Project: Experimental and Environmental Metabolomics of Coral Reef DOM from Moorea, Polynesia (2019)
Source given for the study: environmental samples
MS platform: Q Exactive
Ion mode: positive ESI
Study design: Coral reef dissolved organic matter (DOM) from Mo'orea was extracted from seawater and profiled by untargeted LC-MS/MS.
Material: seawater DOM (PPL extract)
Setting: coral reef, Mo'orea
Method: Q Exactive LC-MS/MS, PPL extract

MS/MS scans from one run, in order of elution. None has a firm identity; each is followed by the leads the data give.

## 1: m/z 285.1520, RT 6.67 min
81.0701 14 C6H9+
93.0700 17 C7H9+
95.0856 16 C7H11+
97.0649 26 C6H9O+
107.0856 21 C8H11+
109.0650 16 C7H9O+
109.1013 14 C8H13+
119.0856 17 C9H11+
121.1013 24 C9H13+
123.0805 17 C8H11O+
125.0963 13 C8H13O+
133.1014 18 C10H13+
137.0962 15 C9H13O+
145.1014 18 C11H13+
147.1170 17 C11H15+
149.0963 27 C10H13O+
159.1171 11 C12H15+
163.1119 26 C11H15O+
167.1067 18 C10H15O2+
173.1327 18 C13H17+
189.1276 19 C13H17O+
191.1432 12 C13H19O+
217.1589 21 C15H21O+
218.1667 15 C15H22O+•
219.1746 27 C15H23O+
249.1296 21
267.1409 37 C15H23O2S+
285.1522 100 C15H25O3S+ (precursor)
Result: The ion is C15H25O3S+. A better scan would help confirm this. Estimated probability 0.96.

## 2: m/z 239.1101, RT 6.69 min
95.0856 7 C7H11+
97.0649 8 C6H9O+
105.0335 5 C7H5O+
107.0855 7 C8H11+
109.0648 6 C7H9O+
111.0805 14 C7H11O+
119.0856 6 C9H11+
121.1012 5 C9H13+
123.0805 12 C8H11O+
126.0914 12
133.1012 6 C10H13+
135.0805 5 C9H11O+
151.0755 19 C9H11O2+
157.1013 15 C12H13+
161.0963 6 C11H13O+
161.1326 8 C12H17+
162.0499 9
163.0755 8 C10H11O2+
165.0370 8 C9H9OS+
172.1247 100 C13H16+•
177.0734 52 C11H13S+
179.1067 14 C11H15O2+
179.1430 7 C12H19O+
188.1197 7
203.1431 8
221.0995 49 C13H17OS+
221.1536 44
239.1096 11 C13H19O2S+ (precursor)
Result: Ion C13H19O2S+, likely [M+H]+ of C13H18O2S; structure open. Estimated probability 0.84.

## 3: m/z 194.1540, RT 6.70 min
79.0544 19 C6H7+
81.0701 32 C6H9+
82.0654 11 C5H8N+
83.0857 10 C6H11+
84.0809 11 C5H10N+
93.0699 35 C7H9+
95.0856 14 C7H11+
96.0808 28 C6H10N+
98.0965 8 C6H12N+
107.0856 32 C8H11+
110.0965 20 C7H12N+
119.0857 6 C9H11+
120.0888 16
121.1012 17 C9H13+
124.1121 14 C8H14N+
135.0441 10
135.1170 11 C10H15+
138.0550 11
147.0810 7
148.0841 38
148.1207 22
149.1326 14 C11H17+
158.1047 25
159.1172 10 C12H15+
166.1592 74 C11H20N+
176.1155 100
177.1272 6 C12H17O+
194.1538 14 C12H20NO+ (precursor)
Result: The ion is C12H20NO+. Estimated probability 1.00.

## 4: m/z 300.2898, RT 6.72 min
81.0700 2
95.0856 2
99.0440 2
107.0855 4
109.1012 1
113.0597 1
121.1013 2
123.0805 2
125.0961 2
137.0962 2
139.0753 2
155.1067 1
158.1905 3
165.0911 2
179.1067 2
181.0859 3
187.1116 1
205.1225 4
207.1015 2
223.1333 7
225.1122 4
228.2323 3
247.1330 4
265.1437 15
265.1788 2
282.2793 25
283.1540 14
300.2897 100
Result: The ion is C18H38NO2+. May be an in-source fragment.

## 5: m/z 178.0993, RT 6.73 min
79.0544 3 C6H7+
81.0700 5 C6H9+
83.0856 41 C6H11+
86.0601 9 C4H8NO+
97.1012 61 C7H13+
100.0757 7 C5H10NO+
100.1120 10 C6H14N+
107.0855 9
125.0961 28
142.1227 9 C8H16NO+
178.0993 100 C8H17ClNO+ (precursor)
Result: [M+H]+ of C8H16ClNO; best candidate, uncertain: 8-chlorooctanamide, NC(=O)CCCCCCCCl. Class: Fatty Acyls. Estimated probability 0.64.
Structure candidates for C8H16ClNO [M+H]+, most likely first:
8-chlorooctanamide, NC(=O)CCCCCCCCl (64%)
not listed (36%)

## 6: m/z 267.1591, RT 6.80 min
93.0699 33 C7H9+
95.0492 31 C6H7O+
99.0441 35 C5H7O2+
105.0700 26 C8H9+
107.0856 33 C8H11+
109.0649 47 C7H9O+
119.0856 39 C9H11+
121.1012 39 C9H13+
123.0804 51 C8H11O+
131.0162 35
133.1012 29 C10H13+
137.0961 53 C9H13O+
145.1012 76 C11H13+
147.1169 28 C11H15+
149.0961 29 C10H13O+
159.1169 29 C12H15+
163.1118 29 C11H15O+
165.0911 51 C10H13O2+
171.1168 36 C13H15+
173.1325 29 C13H17+
183.1016 82 C10H15O3+
189.1274 51 C13H17O+
191.1064 40 C12H15O2+
207.1378 27 C13H19O2+
217.1587 32
231.1383 52 C15H19O2+
249.1498 100
250.1801 48
Result: The ion is C15H23O4+. Estimated probability 1.00.

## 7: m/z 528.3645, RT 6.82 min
81.0701 5 C6H9+
87.0441 10 C4H7O2+
89.0598 35
95.0856 7 C7H11+
99.0441 27 C5H7O2+
99.0804 9 C6H11O+
103.0390 11 C4H7O3+
109.1013 7 C8H13+
115.0754 10 C6H11O2+
133.0860 21
140.1070 53 C8H14NO+
141.0909 6 C8H13O2+
153.1386 6 C9H17N2+
154.1227 100 C9H16NO+
157.1336 68 C8H17N2O+
170.1176 10 C9H16NO2+
171.1492 82 C9H19N2O+
172.1334 6 C9H18NO2+
177.1122 8
199.1328 12 C11H19O3+
215.1278 22 C11H19O4+
305.2223 13 C18H29N2O2+
306.2073 6 C18H28NO3+
309.2173 10 C17H29N2O3+
323.2330 28 C18H31N2O3+
327.2283 25 C17H31N2O4+
341.2438 58 C18H33N2O4+
355.2599 5 C19H35N2O4+
Result: Ion C27H50N3O7+, likely [M+H]+ of C27H49N3O7; structure open. Estimated probability 0.84.

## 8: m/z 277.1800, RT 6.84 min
81.0701 18 C6H9+
85.0649 12 C5H9O+
93.0699 10 C7H9+
95.0856 8 C7H11+
99.0441 9 C5H7O2+
105.0700 9 C8H9+
107.0856 21 C8H11+
109.0649 19 C7H9O+
119.0856 9 C9H11+
121.1012 8 C9H13+
123.0805 11 C8H11O+
125.0962 22 C8H13O+
127.0754 8 C7H11O2+
131.0856 9 C10H11+
133.1012 16 C10H13+
135.0805 16 C9H11O+
149.0962 47 C10H13O+
151.1118 19 C10H15O+
157.1014 8 C12H13+
159.1169 12 C12H15+
163.1119 27 C11H15O+
168.1384 13
199.1481 10 C15H19+
200.1645 100
201.1274 10 C14H17O+
213.1960 15
259.1695 14 C17H23O2+
277.1795 40 C17H25O3+ (precursor)
Result: Ion C17H25O3+, likely [M+H]+ of C17H24O3; structure open. Estimated probability 0.85.

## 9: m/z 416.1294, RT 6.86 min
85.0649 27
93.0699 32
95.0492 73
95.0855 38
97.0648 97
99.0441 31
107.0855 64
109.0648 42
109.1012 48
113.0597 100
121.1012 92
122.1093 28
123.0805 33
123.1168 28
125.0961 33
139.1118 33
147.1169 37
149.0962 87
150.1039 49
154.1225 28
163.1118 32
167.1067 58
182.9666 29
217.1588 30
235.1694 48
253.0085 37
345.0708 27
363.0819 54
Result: Ranked ion formulas (unconfirmed): C12H28NNaO11P+, score 0.11. Small ions: 167.1067 C10H15O2+, 163.1118 C11H15O+, 154.1225 C9H16NO+, 149.0962 C10H13O+, 147.1169 C11H15+, 139.1118 C9H15O+, 125.0961 C8H13O+, 123.1168 C9H15+, 123.0805 C8H11O+, 121.1012 C9H13+, 113.0597 C6H9O2+, 109.1012 C8H13+, 109.0648 C7H9O+, 107.0855 C8H11+, 99.0441 C5H7O2+, 97.0648 C6H9O+, 95.0855 C7H11+, 95.0492 C6H7O+, 93.0699 C7H9+, 85.0649 C5H9O+.

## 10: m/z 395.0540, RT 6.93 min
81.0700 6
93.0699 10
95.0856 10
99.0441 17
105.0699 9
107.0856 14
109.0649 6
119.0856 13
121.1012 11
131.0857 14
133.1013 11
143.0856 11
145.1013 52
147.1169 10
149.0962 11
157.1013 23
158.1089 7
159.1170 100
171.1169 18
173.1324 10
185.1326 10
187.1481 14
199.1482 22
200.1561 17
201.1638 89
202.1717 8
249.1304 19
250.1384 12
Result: Small ions: 173.1324 C13H17+, 171.1169 C13H15+, 159.1170 C12H15+, 157.1013 C12H13+, 149.0962 C10H13O+, 147.1169 C11H15+, 145.1013 C11H13+, 143.0856 C11H11+, 133.1013 C10H13+, 131.0857 C10H11+, 121.1012 C9H13+, 119.0856 C9H11+, 109.0649 C7H9O+, 107.0856 C8H11+, 105.0699 C8H9+, 99.0441 C5H7O2+, 95.0856 C7H11+, 93.0699 C7H9+, 81.0700 C6H9+.

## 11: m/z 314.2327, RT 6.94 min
81.0702 25 C6H9+
93.0700 25 C7H9+
95.0856 37 C7H11+
99.0441 40 C5H7O2+
107.0855 36 C8H11+
109.0649 42 C7H9O+
109.1014 23 C8H13+
111.0806 26 C7H11O+
112.0758 26
114.0915 25
119.0856 25 C9H11+
121.1012 30 C9H13+
123.0805 31 C8H11O+
125.0962 25 C8H13O+
133.1012 27 C10H13+
144.1020 24
149.0963 27 C10H13O+
153.0910 40 C9H13O2+
155.1432 32 C10H19O+
159.1168 26 C12H15+
167.1067 35 C10H15O2+
219.1383 23 C14H19O2+
233.1540 37 C15H21O2+
251.1677 27
261.1488 57
269.1563 24
279.1596 100
297.1700 43
Result: Ion formula probably C17H32NO4+. Estimated probability 0.64.

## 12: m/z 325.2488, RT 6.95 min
81.0700 23 C6H9+
93.0699 21 C7H9+
95.0855 19 C7H11+
105.0698 17 C8H9+
107.0855 15 C8H11+
119.0855 16 C9H11+
121.1011 26 C9H13+
131.0855 18 C10H11+
133.1011 30 C10H13+
135.1167 26 C10H15+
145.1012 22 C11H13+
147.1168 34 C11H15+
159.1169 17 C12H15+
161.0961 29 C11H13O+
171.1168 25 C13H15+
175.1117 30 C12H15O+
189.1274 18
213.1636 14 C16H21+
227.1794 23 C17H23+
237.1638 30
245.1900 16 C17H25O+
255.1743 63
262.2166 15 C17H28NO+
272.2009 44 C18H26NO+
273.1849 100
290.2114 70 C18H28NO2+
291.1954 32
325.2486 34 C18H33N2O3+ (precursor)
Result: Ion C18H33N2O3+, likely [M+H]+ of C18H32N2O3; structure open. A better scan would help confirm this. Estimated probability 0.86.

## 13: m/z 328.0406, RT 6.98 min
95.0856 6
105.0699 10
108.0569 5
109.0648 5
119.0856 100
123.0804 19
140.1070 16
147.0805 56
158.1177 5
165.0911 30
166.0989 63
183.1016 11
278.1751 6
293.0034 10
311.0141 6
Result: Ranked ion formulas (unconfirmed): C14H15ClNO4S+, score 0.37. Precursor loses H2O + NH3 to 293.0034. Small ions: 123.0804 C8H11O+, 119.0856 C9H11+, 105.0699 C8H9+, 95.0856 C7H11+.

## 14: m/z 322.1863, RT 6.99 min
91.0543 12 C7H7+
95.0857 4 C7H11+
99.0441 6 C5H7O2+
107.0853 4 C8H11+
111.0805 8 C7H11O+
133.0497 6 C5H9O4+
149.0962 6 C10H13O+
157.0497 100 C7H9O4+
203.0914 25 C9H15O5+
230.2122 5
287.1277 4
287.1635 5
305.1370 5
305.1735 4
Result: Ion C14H28NO7+, likely [M+NH4]+ of C14H24O7; structure open. Estimated probability 0.87.

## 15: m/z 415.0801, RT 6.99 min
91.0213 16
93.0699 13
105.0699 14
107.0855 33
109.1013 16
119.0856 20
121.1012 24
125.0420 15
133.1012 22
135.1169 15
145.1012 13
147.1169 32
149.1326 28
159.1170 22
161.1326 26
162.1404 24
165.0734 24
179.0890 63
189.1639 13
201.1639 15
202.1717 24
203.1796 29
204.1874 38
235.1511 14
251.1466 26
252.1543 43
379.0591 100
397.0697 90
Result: Ranked ion formulas (unconfirmed): C16H24BrN4O2S+, score 0.23; C16H19N2O9S+, score 0.19. Precursor loses H2O to 397.0697, 2 H2O to 379.0591. Small ions: 161.1326 C12H17+, 159.1170 C12H15+, 149.1326 C11H17+, 147.1169 C11H15+, 145.1012 C11H13+, 135.1169 C10H15+, 133.1012 C10H13+, 121.1012 C9H13+, 119.0856 C9H11+, 109.1013 C8H13+, 107.0855 C8H11+, 105.0699 C8H9+, 93.0699 C7H9+.

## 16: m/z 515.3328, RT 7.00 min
95.0856 5 C7H11+
109.1013 6 C8H13+
140.1071 70 C8H14NO+
154.1228 100 C9H16NO+
158.1177 37 C8H16NO2+
170.1176 5 C9H16NO2+
172.1333 70 C9H18NO2+
292.1910 15 C17H26NO3+
306.2067 5 C18H28NO3+
310.2014 17 C17H28NO4+
324.2171 9 C18H30NO4+
328.2122 25 C17H30NO5+
342.2281 9 C18H32NO5+
Result: Ion C26H47N2O8+, likely [M+H]+ of C26H46N2O8; structure open. Estimated probability 0.84.

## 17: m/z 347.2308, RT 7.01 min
98.0965 9 C6H12N+
116.1071 4 C6H14NO+
156.1385 14 C9H18NO+
174.1490 79 C9H20NO2+
214.1803 32 C12H24NO2+
347.2308 100 C18H32N2NaO3+ (precursor)
Result: Ion C18H32N2NaO3+, likely [M+Na]+ of C18H32N2O3; structure open. Another ion of the same compound would help confirm this. Estimated probability 0.77.

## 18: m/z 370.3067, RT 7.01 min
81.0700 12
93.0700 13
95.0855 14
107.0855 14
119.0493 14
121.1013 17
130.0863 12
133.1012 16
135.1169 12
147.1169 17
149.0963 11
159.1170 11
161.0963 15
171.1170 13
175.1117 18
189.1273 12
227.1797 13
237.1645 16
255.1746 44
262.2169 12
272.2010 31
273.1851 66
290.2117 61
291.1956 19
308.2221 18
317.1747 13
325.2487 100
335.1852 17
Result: Precursor loses C2H7N to 325.2487. Small ions: 159.1170 C12H15+, 149.0963 C10H13O+, 147.1169 C11H15+, 135.1169 C10H15+, 133.1012 C10H13+, 130.0863 C6H12NO2+, 121.1013 C9H13+, 107.0855 C8H11+, 95.0855 C7H11+, 93.0700 C7H9+, 81.0700 C6H9+.

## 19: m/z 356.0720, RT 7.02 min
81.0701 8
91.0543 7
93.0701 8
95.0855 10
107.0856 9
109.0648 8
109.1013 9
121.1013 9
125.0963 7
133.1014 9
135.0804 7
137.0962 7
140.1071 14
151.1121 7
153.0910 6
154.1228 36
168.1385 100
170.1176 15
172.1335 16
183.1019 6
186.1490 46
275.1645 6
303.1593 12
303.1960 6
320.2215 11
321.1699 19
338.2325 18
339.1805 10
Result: Small ions: 154.1228 C9H16NO+, 153.0910 C9H13O2+, 151.1121 C10H15O+, 140.1071 C8H14NO+, 137.0962 C9H13O+, 135.0804 C9H11O+, 133.1014 C10H13+, 125.0963 C8H13O+, 121.1013 C9H13+, 109.1013 C8H13+, 109.0648 C7H9O+, 107.0856 C8H11+, 95.0855 C7H11+, 93.0701 C7H9+, 91.0543 C7H7+, 81.0701 C6H9+.
